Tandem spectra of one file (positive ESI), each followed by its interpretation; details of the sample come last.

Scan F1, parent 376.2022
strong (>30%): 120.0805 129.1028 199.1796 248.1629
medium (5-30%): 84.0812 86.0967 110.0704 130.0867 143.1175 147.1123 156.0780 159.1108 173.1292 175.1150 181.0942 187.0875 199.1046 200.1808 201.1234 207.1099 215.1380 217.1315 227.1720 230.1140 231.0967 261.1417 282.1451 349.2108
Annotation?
Small ions: 130.0867 C6H12NO2+, 120.0805 C8H10N+, 86.0967 C5H12N+. Possible markers: 120.0805 (phenylalanine immonium), 86.0967 (leucine or isoleucine immonium). RT 2.8 min.

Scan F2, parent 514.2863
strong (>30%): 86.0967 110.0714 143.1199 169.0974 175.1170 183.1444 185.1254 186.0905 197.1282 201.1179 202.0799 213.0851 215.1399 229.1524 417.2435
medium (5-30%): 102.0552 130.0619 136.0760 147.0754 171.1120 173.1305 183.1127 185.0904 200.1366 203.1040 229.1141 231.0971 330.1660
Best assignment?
Small ions: 147.0754 C5H11N2O3+, 136.0760 C8H10NO+, 86.0967 C5H12N+. Possible markers: 136.0760 (tyrosine immonium), 86.0967 (leucine or isoleucine immonium). RT 3.3 min.

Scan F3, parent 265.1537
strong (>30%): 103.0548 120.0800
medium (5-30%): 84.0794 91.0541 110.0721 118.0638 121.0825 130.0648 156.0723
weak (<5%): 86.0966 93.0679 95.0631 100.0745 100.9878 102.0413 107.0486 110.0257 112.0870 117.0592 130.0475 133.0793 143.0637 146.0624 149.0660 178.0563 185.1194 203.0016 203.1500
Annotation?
Tentatively Phenylalanylvaline, CC(C)C(NC(=O)C(N)Cc1ccccc1)C(=O)O or a related isomer (C14H20N2O3, [M+H]+). Class: Carboxylic acids and derivatives. (p = 0.63). RT 2.8 min.
Ranked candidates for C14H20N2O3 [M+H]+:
  Phenylalanylvaline, CC(C)C(NC(=O)C(N)Cc1ccccc1)C(=O)O: 63%
  other: 37%

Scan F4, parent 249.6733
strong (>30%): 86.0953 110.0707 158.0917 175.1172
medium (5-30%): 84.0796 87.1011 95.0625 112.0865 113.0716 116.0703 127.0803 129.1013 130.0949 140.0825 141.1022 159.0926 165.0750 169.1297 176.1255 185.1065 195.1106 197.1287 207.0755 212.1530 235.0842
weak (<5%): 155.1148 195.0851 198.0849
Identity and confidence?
No annotation. RT 2.6 min.

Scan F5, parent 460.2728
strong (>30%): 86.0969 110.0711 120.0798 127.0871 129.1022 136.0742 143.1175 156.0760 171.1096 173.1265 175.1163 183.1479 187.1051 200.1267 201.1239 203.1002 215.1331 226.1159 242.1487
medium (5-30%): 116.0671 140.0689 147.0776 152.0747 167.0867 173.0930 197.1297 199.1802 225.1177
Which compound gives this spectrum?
C20H38N5O7+; most likely C20H37N5O7 as [M+H]+. No structure assigned. This scan alone may not settle the call. (p = 0.78). RT 3.0 min.

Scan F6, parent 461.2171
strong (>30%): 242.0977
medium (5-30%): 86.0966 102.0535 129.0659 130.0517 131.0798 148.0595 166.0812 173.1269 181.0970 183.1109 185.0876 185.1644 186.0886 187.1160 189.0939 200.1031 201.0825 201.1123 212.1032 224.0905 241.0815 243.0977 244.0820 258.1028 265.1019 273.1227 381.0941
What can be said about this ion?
Small ions: 131.0798 C5H11N2O2+, 102.0535 C4H8NO2+, 86.0966 C5H12N+. Possible markers: 86.0966 (leucine or isoleucine immonium). RT 1.3 min.

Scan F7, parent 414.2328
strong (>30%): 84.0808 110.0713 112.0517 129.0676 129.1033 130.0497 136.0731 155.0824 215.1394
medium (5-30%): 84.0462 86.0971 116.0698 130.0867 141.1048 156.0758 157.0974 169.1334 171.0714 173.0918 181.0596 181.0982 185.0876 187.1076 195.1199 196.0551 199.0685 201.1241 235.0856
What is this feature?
C18H32N5O6+; most likely C18H31N5O6 as [M+H]+. No structure assigned. This scan alone may not settle the call. (p = 0.81). RT 2.5 min.

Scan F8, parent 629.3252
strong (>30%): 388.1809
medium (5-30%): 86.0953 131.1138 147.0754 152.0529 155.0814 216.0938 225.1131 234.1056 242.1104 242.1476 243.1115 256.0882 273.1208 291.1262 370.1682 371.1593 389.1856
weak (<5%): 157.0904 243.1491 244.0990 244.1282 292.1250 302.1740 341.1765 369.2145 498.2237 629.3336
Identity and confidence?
C26H45N8O10+; most likely C26H44N8O10 as [M+H]+. No structure assigned. (p = 0.73). RT 2.1 min.

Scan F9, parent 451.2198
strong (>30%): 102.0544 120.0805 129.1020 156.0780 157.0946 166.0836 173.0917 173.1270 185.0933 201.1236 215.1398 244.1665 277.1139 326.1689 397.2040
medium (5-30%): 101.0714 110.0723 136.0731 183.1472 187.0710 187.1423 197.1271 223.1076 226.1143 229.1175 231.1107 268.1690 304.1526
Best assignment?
Small ions: 120.0805 C8H10N+, 102.0544 C4H8NO2+, 101.0714 C4H9N2O+. Possible markers: 120.0805 (phenylalanine immonium). RT 3.4 min.

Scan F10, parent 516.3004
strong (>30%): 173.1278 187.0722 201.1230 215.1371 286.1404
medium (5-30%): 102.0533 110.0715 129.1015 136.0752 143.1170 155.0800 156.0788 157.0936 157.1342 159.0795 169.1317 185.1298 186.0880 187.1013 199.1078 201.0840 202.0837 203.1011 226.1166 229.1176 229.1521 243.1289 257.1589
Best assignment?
Tentative composition C23H42N5O8+. This scan alone may not settle the call. (p = 0.73). RT 3.3 min.

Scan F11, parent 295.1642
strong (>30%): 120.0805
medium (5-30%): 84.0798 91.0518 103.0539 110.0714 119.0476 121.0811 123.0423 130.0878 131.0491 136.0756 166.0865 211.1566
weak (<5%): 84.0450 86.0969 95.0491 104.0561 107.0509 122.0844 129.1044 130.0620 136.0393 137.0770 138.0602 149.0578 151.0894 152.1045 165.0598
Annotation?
Likely H-Leu-Tyr-OH, CC(C)CC(N)C(=O)NC(Cc1ccc(O)cc1)C(=O)O or a close isomer (C15H22N2O4, [M+H]+). (p = 0.74). RT 2.6 min.
Ranked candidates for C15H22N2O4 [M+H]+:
  H-Leu-Tyr-OH, CC(C)CC(N)C(=O)NC(Cc1ccc(O)cc1)C(=O)O: 11%
  2-(6-aminohexanoylamino)-3-(4-hydroxyphenyl)propanoic acid, NCCCCCC(=O)NC(Cc1ccc(O)cc1)C(=O)O: 5%
  other: 84%

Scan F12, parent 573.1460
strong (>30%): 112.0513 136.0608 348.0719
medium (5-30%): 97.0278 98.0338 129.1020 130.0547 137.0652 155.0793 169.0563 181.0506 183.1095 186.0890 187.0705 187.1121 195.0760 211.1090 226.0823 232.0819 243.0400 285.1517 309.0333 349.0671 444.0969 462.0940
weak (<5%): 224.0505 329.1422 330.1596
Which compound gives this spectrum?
Tentatively Nc1ccn(C2OC(COP(=O)(O)OCC3OC(n4cnc5c(N)ncnc54)C(O)C3O)C(O)C2O)c(=O)n1 or a related isomer (C19H25N8O11P, [M+H]+). (p = 0.51). RT 1.9 min.
Ranked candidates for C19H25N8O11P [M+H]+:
  CpA, Nc1ccn(C2OC(CO)C(OP(=O)(O)OCC3OC(n4cnc5c(N)ncnc54)C(O)C3O)C2O)c(=O)n1: 20%
  Nc1ccn(C2OC(CO)C(O)C2OP(=O)(O)OCC2OC(n3cnc4c(N)ncnc43)C(O)C2O)c(=O)n1: 16%
  Nc1ccn(C2OC(COP(=O)(O)OC3C(CO)OC(n4cnc5c(N)ncnc54)C3O)C(O)C2O)c(=O)n1: 14%
  Nc1ccn(C2OC(COP(=O)(O)OC3C(O)C(CO)OC3n3cnc4c(N)ncnc43)C(O)C2O)c(=O)n1: 8%
  Nc1ccn(C2OC(COP(=O)(O)OCC3OC(n4cnc5c(N)ncnc54)C(O)C3O)C(O)C2O)c(=O)n1: 4%
  other: 38%

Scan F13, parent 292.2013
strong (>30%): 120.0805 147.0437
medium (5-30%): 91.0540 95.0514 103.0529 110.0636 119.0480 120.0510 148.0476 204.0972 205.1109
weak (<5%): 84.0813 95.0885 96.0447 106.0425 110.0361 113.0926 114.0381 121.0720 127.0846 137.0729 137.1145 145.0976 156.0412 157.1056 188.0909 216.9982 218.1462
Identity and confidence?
C16H26N3O2+; most likely C16H25N3O2 as [M+H]+. No structure assigned. (p = 0.79). RT 1.2 min.
Ranked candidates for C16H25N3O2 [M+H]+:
  p-Coumaroyl spermidine, NCCCNCCCCNC(=O)C=Cc1ccc(O)cc1: 27%
  NCCCCNCCCNC(=O)C=Cc1ccc(O)cc1 (in silico): 9%
  other: 64%

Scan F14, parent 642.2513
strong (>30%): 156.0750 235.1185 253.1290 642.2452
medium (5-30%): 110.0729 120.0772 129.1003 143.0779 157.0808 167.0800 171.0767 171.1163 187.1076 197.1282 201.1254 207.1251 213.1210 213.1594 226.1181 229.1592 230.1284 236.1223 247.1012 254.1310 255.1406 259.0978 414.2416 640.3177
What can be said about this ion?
Peaks explained: 229.1592 C16H21O+, 226.1181 C10H16N3O3+, 187.1076 C8H15N2O3+, 171.1163 C13H15+. Tentative composition C29H36N7O10+. (p = 0.54). RT 2.7 min.
Ranked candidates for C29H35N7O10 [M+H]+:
  O=C(O)CC(NC(=O)C1CCC(=O)N1)C(=O)NC(Cc1ccc(O)cc1)C(=O)N1CCCC1C(=O)NC(Cc1cnc[nH]1)C(=O)O (in silico): 12%
  other: 88%

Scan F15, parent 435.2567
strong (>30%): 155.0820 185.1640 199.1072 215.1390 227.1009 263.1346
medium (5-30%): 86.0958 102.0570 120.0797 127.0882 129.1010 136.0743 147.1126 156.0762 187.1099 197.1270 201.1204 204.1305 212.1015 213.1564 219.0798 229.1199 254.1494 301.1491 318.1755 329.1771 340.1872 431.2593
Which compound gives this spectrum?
Small ions: 86.0958 C5H12N+. Possible markers: 86.0958 (leucine or isoleucine immonium). RT 3.2 min.

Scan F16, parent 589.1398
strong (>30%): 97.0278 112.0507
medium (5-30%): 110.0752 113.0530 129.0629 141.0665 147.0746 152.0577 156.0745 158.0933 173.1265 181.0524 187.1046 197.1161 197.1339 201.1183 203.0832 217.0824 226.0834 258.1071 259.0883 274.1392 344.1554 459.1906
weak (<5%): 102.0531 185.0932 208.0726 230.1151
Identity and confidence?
Main product ions: 344.1554 C13H22N5O6+, 203.0832 C9H16O3P+, 97.0278 C5H5O2+. Tentatively Nc1ccn(C2OC(COP(=O)(O)OCC3OC(n4cnc5c(=O)[nH]c(N)nc54)C(O)C3O)C(O)C2O)c(=O)n1 or a related isomer (C19H25N8O12P, [M+H]+). (p = 0.50). RT 1.8 min.
Ranked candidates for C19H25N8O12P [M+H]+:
  Nc1ccn(C2OC(COP(=O)(O)OC3C(CO)OC(n4cnc5c(=O)[nH]c(N)nc54)C3O)C(O)C2O)c(=O)n1: 30%
  Nc1ccn(C2OC(CO)C(OP(=O)(O)OCC3OC(n4cnc5c(=O)[nH]c(N)nc54)C(O)C3O)C2O)c(=O)n1: 13%
  Nc1ccn(C2OC(COP(=O)(O)OC3C(O)C(CO)OC3n3cnc4c(=O)[nH]c(N)nc43)C(O)C2O)c(=O)n1: 8%
  N=c1ccn(C2OC(CO)C(O)C2OP(=O)(O)OCC2OC(n3cnc4c(O)nc(=N)[nH]c43)C(O)C2O)c(O)n1: 6%
  Nc1ccn(C2OC(COP(=O)(O)OCC3OC(n4cnc5c(=O)[nH]c(N)nc54)C(O)C3O)C(O)C2O)c(=O)n1: 5%
  other: 38%

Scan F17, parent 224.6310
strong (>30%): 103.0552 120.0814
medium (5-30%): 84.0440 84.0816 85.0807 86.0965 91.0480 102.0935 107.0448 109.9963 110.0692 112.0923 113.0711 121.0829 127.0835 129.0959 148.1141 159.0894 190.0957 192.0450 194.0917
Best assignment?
Unknown. RT 2.4 min.

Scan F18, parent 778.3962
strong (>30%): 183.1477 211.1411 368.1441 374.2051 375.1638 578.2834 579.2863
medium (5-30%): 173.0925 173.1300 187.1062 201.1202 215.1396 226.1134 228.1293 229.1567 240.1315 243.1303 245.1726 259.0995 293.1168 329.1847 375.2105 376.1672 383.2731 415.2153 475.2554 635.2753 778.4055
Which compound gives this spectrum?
Tentative composition C36H56N7O12+. (p = 0.84). RT 3.4 min.
Ranked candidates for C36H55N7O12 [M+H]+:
  CCC(C)C(NC(=O)C1CCCN1C(=O)C(NC(=O)C(N)C(C)O)C(C)C)C(=O)NC(Cc1ccc(O)cc1)C(=O)NC(CCC(=O)O)C(=O)NCC(=O)O: 34%
  other: 66%

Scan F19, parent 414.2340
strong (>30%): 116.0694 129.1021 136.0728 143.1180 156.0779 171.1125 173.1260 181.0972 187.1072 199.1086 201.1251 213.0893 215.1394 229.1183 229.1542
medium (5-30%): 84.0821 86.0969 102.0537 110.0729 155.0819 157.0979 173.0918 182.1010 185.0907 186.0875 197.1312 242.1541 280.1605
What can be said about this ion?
Tentative composition C18H32N5O6+. This scan alone may not settle the call. (p = 0.88). RT 2.8 min.

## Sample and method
Source: Mus musculus
Instrument: maXis
Sample: health: healthy; extract: methanol-water (7:3); treatment: gavage of Tyrosocholic acid; material: duodenum; background: antibiotic treated (ampicillin, vancomycin, neomycin, metronidazole); method: C18 reverse phase, ESI positive, maXis Impact HD
Project: Antibiotic Mice All Tissue
